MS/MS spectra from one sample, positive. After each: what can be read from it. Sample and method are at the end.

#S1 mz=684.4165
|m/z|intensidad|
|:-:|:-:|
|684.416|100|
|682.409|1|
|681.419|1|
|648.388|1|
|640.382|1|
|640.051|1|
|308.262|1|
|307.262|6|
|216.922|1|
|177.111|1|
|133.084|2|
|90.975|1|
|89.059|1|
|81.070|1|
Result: Low-mass fragments fit 89.059 C4H9O2+, 81.070 C6H9+. It comes off at 7.5 min.

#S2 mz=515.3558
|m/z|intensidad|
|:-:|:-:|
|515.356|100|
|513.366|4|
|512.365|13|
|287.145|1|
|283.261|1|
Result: Tentative composition C26H52NaO8+. It comes off at 7.7 min.

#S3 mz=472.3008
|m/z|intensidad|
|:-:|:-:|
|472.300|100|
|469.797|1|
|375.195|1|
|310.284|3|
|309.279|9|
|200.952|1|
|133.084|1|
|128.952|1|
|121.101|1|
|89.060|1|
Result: Low-mass fragments fit 121.101 C9H13+, 89.060 C4H9O2+. It comes off at 8.2 min.

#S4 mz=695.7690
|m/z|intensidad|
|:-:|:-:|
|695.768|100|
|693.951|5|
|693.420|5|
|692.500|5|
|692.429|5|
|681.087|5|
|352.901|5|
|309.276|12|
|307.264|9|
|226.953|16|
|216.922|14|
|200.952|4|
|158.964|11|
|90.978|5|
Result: Likely inorganic or metal-containing ion. (p = 0.80). It comes off at 8.4 min.

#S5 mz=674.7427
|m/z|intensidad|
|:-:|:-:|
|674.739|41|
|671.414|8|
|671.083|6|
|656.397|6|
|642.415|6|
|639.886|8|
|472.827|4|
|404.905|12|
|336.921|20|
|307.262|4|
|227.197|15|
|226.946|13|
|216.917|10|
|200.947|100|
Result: Likely inorganic or metal-containing ion. (p = 0.80). It comes off at 9.3 min.

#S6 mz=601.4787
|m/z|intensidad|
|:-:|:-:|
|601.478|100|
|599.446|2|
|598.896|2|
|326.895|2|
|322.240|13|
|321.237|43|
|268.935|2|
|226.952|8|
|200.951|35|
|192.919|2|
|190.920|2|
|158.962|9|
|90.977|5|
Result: Tentative composition C36H66NaO5+. A better scan would help confirm this. It comes off at 9.6 min.

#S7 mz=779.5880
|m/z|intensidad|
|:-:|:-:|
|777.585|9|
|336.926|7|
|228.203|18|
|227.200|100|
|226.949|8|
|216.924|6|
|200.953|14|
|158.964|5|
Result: Tentative composition C42H83O12+. This ion alone may not settle the call. (p = 0.62). It comes off at 9.7 min.
Peaks: 227.200 C14H27O2+

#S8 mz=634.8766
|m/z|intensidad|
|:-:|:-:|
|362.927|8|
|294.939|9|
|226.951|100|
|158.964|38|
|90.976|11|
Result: Likely inorganic or metal-containing ion. (p = 0.80). It comes off at 12.0 min.

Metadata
Source given for the study: Marine Sediment
Instrument: impact
Extract: 50% methanol
Material: marine reef sediment
Method: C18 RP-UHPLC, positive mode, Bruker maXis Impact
Project: SEED Sediment Samples Dec 2018
Keywords: Marine Sediment, Reef, Soil
